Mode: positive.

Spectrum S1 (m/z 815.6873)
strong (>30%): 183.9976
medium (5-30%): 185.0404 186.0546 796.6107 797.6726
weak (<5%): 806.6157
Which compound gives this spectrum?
Tentative composition C47H94N2O6P+. The selected precursor is its M+2 isotope peak. It comes off at 23.1 min.

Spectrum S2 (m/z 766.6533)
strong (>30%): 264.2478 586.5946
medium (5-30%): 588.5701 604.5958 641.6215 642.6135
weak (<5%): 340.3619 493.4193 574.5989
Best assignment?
Tentative composition C46H88NO7+. It comes off at 23.4 min.

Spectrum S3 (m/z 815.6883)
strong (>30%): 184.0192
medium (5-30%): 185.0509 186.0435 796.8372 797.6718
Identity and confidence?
Tentative composition C47H94N2O6P+. The selected precursor is its M+2 isotope peak. It comes off at 23.3 min.

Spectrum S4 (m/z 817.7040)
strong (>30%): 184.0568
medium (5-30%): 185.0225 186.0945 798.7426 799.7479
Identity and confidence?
Tentative composition C47H96N2O6P+. The selected precursor is its M+2 isotope peak. It comes off at 24.1 min.

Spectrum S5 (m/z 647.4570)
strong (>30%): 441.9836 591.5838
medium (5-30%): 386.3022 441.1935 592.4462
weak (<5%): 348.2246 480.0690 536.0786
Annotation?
Ion formula C42H64O3P+; adduct and structure open. A better scan would help confirm this. Some main peaks are unassigned, so the spectrum may be mixed. It comes off at 24.4 min.

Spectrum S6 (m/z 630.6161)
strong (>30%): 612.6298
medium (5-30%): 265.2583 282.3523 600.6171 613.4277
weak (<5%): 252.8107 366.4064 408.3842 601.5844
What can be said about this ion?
Ion formula C42H80NO2+; adduct and structure open. A better scan would help confirm this. Some main peaks are unassigned, so the spectrum may be mixed. It comes off at 24.2 min.

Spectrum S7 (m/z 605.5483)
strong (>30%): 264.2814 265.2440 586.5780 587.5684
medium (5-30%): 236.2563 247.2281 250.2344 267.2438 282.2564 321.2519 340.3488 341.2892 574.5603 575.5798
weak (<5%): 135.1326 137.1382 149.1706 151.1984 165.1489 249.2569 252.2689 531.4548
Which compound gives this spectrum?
Tentative composition C39H73O4+. A better scan would help confirm this. Some main peaks are unassigned, so the spectrum may be mixed. It comes off at 24.2 min.

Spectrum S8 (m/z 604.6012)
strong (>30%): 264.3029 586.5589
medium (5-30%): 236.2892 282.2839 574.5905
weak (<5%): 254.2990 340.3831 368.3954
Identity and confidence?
Ion formula C40H78NO2+; adduct and structure open. A better scan would help confirm this. Some main peaks are unassigned, so the spectrum may be mixed. It comes off at 24.3 min.

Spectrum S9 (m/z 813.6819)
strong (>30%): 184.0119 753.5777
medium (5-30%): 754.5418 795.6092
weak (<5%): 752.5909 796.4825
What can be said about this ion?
Tentative composition C47H94N2O6P+. A better scan would help confirm this. It comes off at 23.5 min.

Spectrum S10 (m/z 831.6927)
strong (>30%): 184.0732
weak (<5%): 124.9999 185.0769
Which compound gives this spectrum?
C47H96N2O7P+; most likely C47H95N2O7P as [M+H]+. No structure assigned. (p = 0.85). It comes off at 22.4 min.
Peak formulas, by exact mass: 184.0732 = C5H15NO4P+

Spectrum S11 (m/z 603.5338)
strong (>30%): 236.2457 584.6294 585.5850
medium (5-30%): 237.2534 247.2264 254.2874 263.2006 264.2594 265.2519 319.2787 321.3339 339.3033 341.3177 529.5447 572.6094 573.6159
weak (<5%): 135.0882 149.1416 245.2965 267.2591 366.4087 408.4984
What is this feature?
Tentative composition C39H71O4+. A better scan would help confirm this. Some main peaks are unassigned, so the spectrum may be mixed. It comes off at 23.4 min.

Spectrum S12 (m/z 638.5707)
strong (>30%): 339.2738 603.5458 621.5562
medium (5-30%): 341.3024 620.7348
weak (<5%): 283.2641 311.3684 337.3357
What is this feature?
Ion formula C39H76NO5+; adduct and structure open. A better scan would help confirm this. Some main peaks are unassigned, so the spectrum may be mixed. It comes off at 23.3 min.

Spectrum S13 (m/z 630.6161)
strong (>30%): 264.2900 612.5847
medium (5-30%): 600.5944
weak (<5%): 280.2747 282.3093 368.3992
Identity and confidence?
A weak lead: Cer 42:2;O2, C42H81NO3, [M+H-H2O]+. A better scan would help confirm this. (p = 0.60). It comes off at 24.4 min.
Peak formulas, by exact mass: 612.5847 = C42H76O2+•

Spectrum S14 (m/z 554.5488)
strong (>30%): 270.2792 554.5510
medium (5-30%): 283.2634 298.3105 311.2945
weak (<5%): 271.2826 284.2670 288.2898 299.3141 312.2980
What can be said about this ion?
Tentative composition C35H72NO3+. A better scan would help confirm this. (p = 0.80). It comes off at 23.9 min.
Peak formulas, by exact mass: 270.2792 = C17H36NO+; 283.2634 = C18H35O2+; 288.2898 = C17H38NO2+; 298.3105 = C19H40NO+; 311.2945 = C20H39O2+; 554.5510 = C35H72NO3+ precursor

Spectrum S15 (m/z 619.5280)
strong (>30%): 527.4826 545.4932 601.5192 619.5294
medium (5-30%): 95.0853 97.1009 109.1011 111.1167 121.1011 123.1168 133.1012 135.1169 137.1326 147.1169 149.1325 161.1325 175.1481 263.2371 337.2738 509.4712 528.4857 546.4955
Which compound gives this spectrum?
C39H71O5+; most likely C39H70O5 as [M+H]+. No structure assigned. (p = 0.85). It comes off at 22.3 min.
Peak formulas, by exact mass: 95.0853 = C7H11+; 97.1009 = C7H13+; 109.1011 = C8H13+; 111.1167 = C8H15+; 121.1011 = C9H13+; 123.1168 = C9H15+; 133.1012 = C10H13+; 135.1169 = C10H15+; 137.1326 = C10H17+; 147.1169 = C11H15+; 149.1325 = C11H17+; 161.1325 = C12H17+; 175.1481 = C13H19+; 263.2371 = C18H31O+; 337.2738 = C21H37O3+; 509.4712 = C36H61O+; 527.4826 = C36H63O2+ (C3H8O3 lost); 545.4932 = C36H65O3+ (C3H6O2 lost); 601.5192 = C39H69O4+ (H2O lost); 619.5294 = C39H71O5+ precursor

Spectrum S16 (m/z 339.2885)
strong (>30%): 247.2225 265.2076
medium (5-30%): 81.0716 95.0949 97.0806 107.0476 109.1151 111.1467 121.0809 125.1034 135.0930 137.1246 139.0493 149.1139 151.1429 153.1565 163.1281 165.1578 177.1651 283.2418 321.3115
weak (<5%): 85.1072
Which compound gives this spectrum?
Ion formula C21H39O3+; adduct and structure open. A better scan would help confirm this. Some main peaks are unassigned, so the spectrum may be mixed. It comes off at 23.3 min.

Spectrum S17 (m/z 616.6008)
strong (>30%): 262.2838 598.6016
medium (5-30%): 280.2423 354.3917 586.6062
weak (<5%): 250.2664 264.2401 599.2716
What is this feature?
Tentative composition C41H78NO2+. A better scan would help confirm this. Some main peaks are unassigned, so the spectrum may be mixed. It comes off at 24.0 min.

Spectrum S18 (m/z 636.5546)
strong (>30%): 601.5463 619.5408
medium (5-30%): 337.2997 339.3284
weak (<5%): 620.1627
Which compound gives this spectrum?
Tentative composition C39H74NO5+. A better scan would help confirm this. It comes off at 22.5 min.

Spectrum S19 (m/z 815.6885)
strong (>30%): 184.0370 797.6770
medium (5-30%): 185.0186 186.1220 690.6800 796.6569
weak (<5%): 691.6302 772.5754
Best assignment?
A weak lead: SM 42:2;O2, C47H93N2O6P, [M+H]+. The selected precursor is its M+2 isotope peak. (p = 0.67). It comes off at 22.8 min.

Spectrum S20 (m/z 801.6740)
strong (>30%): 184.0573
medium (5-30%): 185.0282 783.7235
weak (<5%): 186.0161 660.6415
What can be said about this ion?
Tentative composition C46H92N2O6P+. The selected precursor is its M+2 isotope peak. It comes off at 22.8 min.

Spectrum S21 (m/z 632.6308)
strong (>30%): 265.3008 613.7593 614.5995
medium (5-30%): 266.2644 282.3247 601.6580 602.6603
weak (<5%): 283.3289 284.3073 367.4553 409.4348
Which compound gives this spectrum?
Ion formula C42H82NO2+; adduct and structure open. A better scan would help confirm this. Some main peaks are unassigned, so the spectrum may be mixed. It comes off at 24.2 min.

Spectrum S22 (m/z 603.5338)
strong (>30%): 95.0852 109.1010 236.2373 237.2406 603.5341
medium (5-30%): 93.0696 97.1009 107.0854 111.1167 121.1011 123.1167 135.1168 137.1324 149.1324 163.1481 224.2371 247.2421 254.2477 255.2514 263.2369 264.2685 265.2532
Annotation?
Ion formula C39H71O4+; adduct and structure open. Class: Glycerolipids. (p = 0.94). It comes off at 23.4 min.
Peak formulas, by exact mass: 93.0696 = C7H9+; 95.0852 = C7H11+; 97.1009 = C7H13+; 107.0854 = C8H11+; 109.1010 = C8H13+; 111.1167 = C8H15+; 121.1011 = C9H13+; 123.1167 = C9H15+; 135.1168 = C10H15+; 137.1324 = C10H17+; 149.1324 = C11H17+; 163.1481 = C12H19+; 247.2421 = C18H31+; 263.2369 = C18H31O+; 265.2532 = C18H33O+; 603.5341 = C39H71O4+ precursor

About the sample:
Source: Homo sapiens
Study design: Plasma lipidomics of two patient cohorts sampled before and one hour after an intervention: exercise treadmill testing or a planned myocardial infarction. Each patient serves as their own control.
Preparation in this study: Modified Folch chloroform/methanol extraction of 25 µL plasma; reversed-phase CSH C18 LC with positive ESI on an LTQ Orbitrap Velos; Agilent 6560 IM-QTOF also used.
Material: plasma
Extract: modified Folch chloroform/methanol
Method: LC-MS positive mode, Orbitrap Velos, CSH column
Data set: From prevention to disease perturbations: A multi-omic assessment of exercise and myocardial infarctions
